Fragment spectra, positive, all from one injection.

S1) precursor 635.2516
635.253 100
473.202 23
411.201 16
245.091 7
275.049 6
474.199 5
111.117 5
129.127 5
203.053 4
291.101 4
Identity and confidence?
Likely formula C26H44O16 ([M+Na]+, ion C26H44NaO16+). This ion alone may not settle the call. Eluted at 185 s.
Peaks: 635.253 precursor; 473.202 C20H34NaO11+; 203.053 C6H12NaO6+; 129.127 C8H17O+; 111.117 C8H15+

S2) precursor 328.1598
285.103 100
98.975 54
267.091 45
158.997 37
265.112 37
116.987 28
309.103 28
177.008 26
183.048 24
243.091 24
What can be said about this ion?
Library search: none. Formula: undetermined. Eluted at 184 s.

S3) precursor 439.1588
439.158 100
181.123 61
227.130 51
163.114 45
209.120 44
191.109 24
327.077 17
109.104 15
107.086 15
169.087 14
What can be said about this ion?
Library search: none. Formula: undetermined. Eluted at 168 s.

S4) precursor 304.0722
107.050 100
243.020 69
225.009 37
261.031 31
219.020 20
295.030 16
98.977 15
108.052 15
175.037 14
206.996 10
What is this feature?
Reads as calcium adduct ion (CaC10H18NO7+). Eluted at 207 s.

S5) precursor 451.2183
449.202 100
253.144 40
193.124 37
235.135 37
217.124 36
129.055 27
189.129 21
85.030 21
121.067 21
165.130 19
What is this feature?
Likely formula C20H34O11 ([M+H]+, ion C20H35O11+). Eluted at 185 s.
Peaks: 253.144 C14H21O4+; 235.135 C14H19O3+; 217.124 C14H17O2+; 193.124 C12H17O2+; 189.129 C13H17O+; 129.055 C6H9O3+; 121.067 C8H9O+; 85.030 C4H5O2+
Ranked candidates for C20H34O11 [M+H]+: CC(CC=CCC(C)C(CC(=O)O)OC1OC(CO)C(O)C(O)C1O)C(O)CC(=O)O (0.22); not listed (0.78)

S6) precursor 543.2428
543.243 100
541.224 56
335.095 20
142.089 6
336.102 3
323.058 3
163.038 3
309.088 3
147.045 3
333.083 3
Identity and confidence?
Likely formula C24H40O12 ([M+Na]+, ion C24H40NaO12+). Eluted at 176 s.

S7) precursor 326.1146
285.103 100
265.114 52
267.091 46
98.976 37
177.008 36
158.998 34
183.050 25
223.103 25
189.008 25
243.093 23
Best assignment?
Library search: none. Formula: undetermined. Eluted at 185 s.

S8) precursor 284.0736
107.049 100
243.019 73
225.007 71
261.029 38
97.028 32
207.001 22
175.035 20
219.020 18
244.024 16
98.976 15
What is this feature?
Likely metal adduct ion. Eluted at 218 s.

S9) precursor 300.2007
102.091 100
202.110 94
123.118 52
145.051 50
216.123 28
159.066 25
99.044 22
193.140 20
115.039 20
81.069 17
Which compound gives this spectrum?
Reads as magnesium adduct ion (MgC12H31NO4Na+). Eluted at 178 s.

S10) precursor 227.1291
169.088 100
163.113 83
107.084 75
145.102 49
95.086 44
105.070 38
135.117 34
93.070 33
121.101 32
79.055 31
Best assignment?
Likely formula C12H18O4 ([M+H]+, ion C12H19O4+). Eluted at 200 s.
Peaks: 169.088 C9H13O3+; 163.113 C11H15O+; 145.102 C11H13+; 135.117 C10H15+; 121.101 C9H13+; 105.070 C8H9+; 95.086 C7H11+; 93.070 C7H9+; 79.055 C6H7+

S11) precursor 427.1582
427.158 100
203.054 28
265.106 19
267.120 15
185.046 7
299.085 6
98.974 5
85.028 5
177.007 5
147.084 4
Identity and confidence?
Likely formula C18H28O10 ([M+Na]+, ion C18H28NaO10+). Eluted at 193 s.
Peaks: 427.158 precursor; 267.120 C12H20NaO5+; 265.106 C12H18NaO5+; 203.054 C6H12NaO6+; 185.046 C8H9O5+; 85.028 C4H5O2+

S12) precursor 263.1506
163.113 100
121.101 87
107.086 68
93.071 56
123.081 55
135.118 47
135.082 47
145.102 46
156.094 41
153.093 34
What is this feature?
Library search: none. Formula candidates: C12H23O6+ 0.66; C13H19N4O2+ 0.19. The first would be C12H22O6 as [M+H]+. Assuming C12H23O6+: peaks explained: 163.113 C11H15O+, 153.093 C9H13O2+, 145.102 C11H13+, 135.118 C10H15+, 135.082 C9H11O+, 123.081 C8H11O+, 121.101 C9H13+, 107.086 C8H11+, 93.071 C7H9+. Eluted at 167 s.

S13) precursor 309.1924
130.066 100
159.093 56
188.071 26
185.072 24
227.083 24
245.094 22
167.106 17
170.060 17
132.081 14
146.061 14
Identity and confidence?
Tentative composition C14H29O7+. A better scan would help confirm this. Some main peaks are unassigned, so the spectrum may be mixed. Eluted at 186 s.

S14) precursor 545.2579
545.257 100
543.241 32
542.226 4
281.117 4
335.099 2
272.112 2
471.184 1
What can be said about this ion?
Tentative composition C24H42NaO12+. Eluted at 182 s.

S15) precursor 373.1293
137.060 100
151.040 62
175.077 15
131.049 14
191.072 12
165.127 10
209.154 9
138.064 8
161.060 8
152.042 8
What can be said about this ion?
Likely formula C20H20O7 ([M+H]+, ion C20H21O7+). Eluted at 206 s.
Peaks: 191.072 C11H11O3+; 175.077 C11H11O2+; 161.060 C10H9O2+; 151.040 C8H7O3+; 137.060 C8H9O2+; 131.049 C9H7O+
Ranked candidates for C20H20O7 [M+H]+: COc1cc(C2OC(=O)C3C(c4ccc(O)c(OC)c4)OCC23)ccc1O (0.08); COc1cc(CC2C(=O)OCC2C(=O)c2ccc(O)c(OC)c2)ccc1O (0.05); COc1cc(C2OCC3(O)C(c4ccc5c(c4)OCO5)OCC23)ccc1O (0.05); not listed (0.82)

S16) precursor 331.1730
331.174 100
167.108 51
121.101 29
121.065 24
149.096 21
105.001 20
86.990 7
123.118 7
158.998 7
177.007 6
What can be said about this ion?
Tentative composition C14H28NaO7+. This ion alone may not settle the call. Eluted at 198 s.
Peaks: 331.174 precursor; 167.108 C10H15O2+; 149.096 C10H13O+; 123.118 C9H15+; 121.101 C9H13+; 121.065 C8H9O+

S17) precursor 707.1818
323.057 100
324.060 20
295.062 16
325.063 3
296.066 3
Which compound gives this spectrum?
Tentative composition C32H35O18+. Eluted at 178 s.
Peaks: 323.057 C18H11O6+; 295.062 C17H11O5+

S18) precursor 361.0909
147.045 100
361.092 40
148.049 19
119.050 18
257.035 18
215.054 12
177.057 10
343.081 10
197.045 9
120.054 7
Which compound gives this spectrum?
[M+Na]+ of C16H18O8, probably O=C(C=Cc1ccc(O)cc1)OC1CC(O)(C(=O)O)CC(O)C1O. Eluted at 162 s.
Peaks: 361.092 precursor; 343.081 C16H16NaO7+; 197.045 C9H9O5+; 177.057 C10H9O3+; 147.045 C9H7O2+ coumaroyl acylium; 119.050 C8H7O+ from *C=Cc1ccc(O)cc1
Ranked candidates for C16H18O8 [M+Na]+: O=C(C=Cc1ccc(O)cc1)OC1CC(O)(C(=O)O)CC(O)C1O (0.72); 4-P-Coumaroylquinic acid, O=C(C=Cc1ccc(O)cc1)OC1C(O)CC(O)(C(=O)O)CC1O (0.04); not listed (0.24)

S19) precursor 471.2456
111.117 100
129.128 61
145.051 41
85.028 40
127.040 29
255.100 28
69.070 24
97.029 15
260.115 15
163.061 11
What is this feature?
Tentatively CC(C)CCC(O)CCOC1OC(CO)C(O)C(O)C1OC1OC(CO)C(O)C(O)C1O or a related isomer (C20H38O12, [M+H]+). Likely class: Fatty Acyls. Eluted at 186 s.
Peaks: 163.061 C6H11O5+; 145.051 C6H9O4+; 129.128 C8H17O+; 127.040 C6H7O3+; 111.117 C8H15+; 97.029 C5H5O2+; 85.028 C4H5O2+; 69.070 C5H9+
Ranked candidates for C20H38O12 [M+H]+: CC(C)CCC(O)CCOC1OC(CO)C(O)C(O)C1OC1OC(CO)C(O)C(O)C1O (0.68); not listed (0.32)

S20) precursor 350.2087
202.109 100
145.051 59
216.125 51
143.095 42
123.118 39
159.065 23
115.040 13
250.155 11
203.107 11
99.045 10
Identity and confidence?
Likely formula C18H27N3O4 ([M+H]+, ion C18H28N3O4+). A better scan would help confirm this. Eluted at 190 s.
Peaks: 250.155 C13H20N3O2+; 216.125 C10H18NO4+; 203.107 C13H15O2+; 202.109 C9H16NO4+; 159.065 C7H11O4+; 145.051 C6H9O4+; 123.118 C9H15+; 115.040 C5H7O3+; 99.045 C5H7O2+

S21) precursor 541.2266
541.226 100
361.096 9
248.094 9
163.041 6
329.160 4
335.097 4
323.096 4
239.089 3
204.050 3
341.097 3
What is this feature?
The ion is C24H38NaO12+. A better scan would help confirm this. Eluted at 172 s.

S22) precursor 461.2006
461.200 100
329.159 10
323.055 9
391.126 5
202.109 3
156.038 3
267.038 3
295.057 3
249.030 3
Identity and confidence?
The ion is C19H34NaO11+. This ion alone may not settle the call. Eluted at 175 s.

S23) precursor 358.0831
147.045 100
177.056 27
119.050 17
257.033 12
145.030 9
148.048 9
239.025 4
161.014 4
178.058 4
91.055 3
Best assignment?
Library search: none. Formula: undetermined. Eluted at 162 s.

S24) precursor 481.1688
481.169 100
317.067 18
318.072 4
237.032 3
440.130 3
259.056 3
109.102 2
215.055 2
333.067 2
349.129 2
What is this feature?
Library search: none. Formula candidates: C18H29N2O13+ 0.15. Eluted at 213 s.

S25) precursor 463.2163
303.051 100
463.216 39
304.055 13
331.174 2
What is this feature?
The ion is C19H36NaO11+. A better scan would help confirm this. Some main peaks are unassigned, so the spectrum may be mixed. Eluted at 196 s.

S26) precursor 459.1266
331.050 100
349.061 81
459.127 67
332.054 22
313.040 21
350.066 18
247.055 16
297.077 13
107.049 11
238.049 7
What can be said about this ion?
The ion is C21H24NaO10+. Some main peaks are unassigned, so the spectrum may be mixed. Eluted at 218 s.

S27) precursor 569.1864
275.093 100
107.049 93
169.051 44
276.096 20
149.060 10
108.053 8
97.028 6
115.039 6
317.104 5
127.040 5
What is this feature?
Likely formula C26H32O14 ([M+H]+, ion C26H33O14+). Likely class: Flavonoids. Eluted at 208 s.
Peaks: 317.104 C17H17O6+; 275.093 C15H15O5+; 169.051 C8H9O4+; 149.060 C9H9O2+; 127.040 C6H7O3+; 115.039 C5H7O3+; 107.049 C7H7O+; 97.028 C5H5O2+
Ranked candidates for C26H32O14 [M+H]+: O=C(CCc1ccc(O)cc1)c1c(O)cc(O)cc1OC1OC(COC2OCC(O)C(O)C2O)C(O)C(O)C1O (0.30); Phloretin xylosyl-galactoside, O=C(CCc1ccc(O)cc1)c1c(O)cc(O)cc1OC1OC(CO)C(O)C(O)C1OC1OC(CO)C(O)C1O (0.04); not listed (0.66)

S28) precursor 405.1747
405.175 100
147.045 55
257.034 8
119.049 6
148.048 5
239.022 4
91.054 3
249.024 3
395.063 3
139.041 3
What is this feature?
Tentative composition C16H30NaO10+. Eluted at 160 s.
Peaks: 405.175 precursor; 249.024 C6H10NaO9+; 147.045 C9H7O2+; 139.041 C7H7O3+; 91.054 C7H7+

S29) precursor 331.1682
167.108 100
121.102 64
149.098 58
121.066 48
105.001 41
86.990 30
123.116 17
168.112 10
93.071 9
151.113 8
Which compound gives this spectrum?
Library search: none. Formula: undetermined. By mass alone: 121.102 C9H13+, 93.071 C7H9+. Eluted at 199 s.

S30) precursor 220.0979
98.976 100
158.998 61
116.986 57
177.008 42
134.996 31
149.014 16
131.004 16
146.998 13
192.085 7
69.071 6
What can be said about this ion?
Reads as calcium adduct ion (CaC6H18N3O3+). Eluted at 198 s.

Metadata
Source given for the study: food metagenome
MS platform: maXis
Sample: latitude and longitude as deposited: 33.07 N, 116.59 W; extract: methanol; time: day 2 of fermentation; method: C18 reverse phase, positive ESI, maXis Impact HD; material: supernatant from fermenting juice; strain: apple variety Ribston Pippen
Data set: GFOP - Food - Plate1-26;28
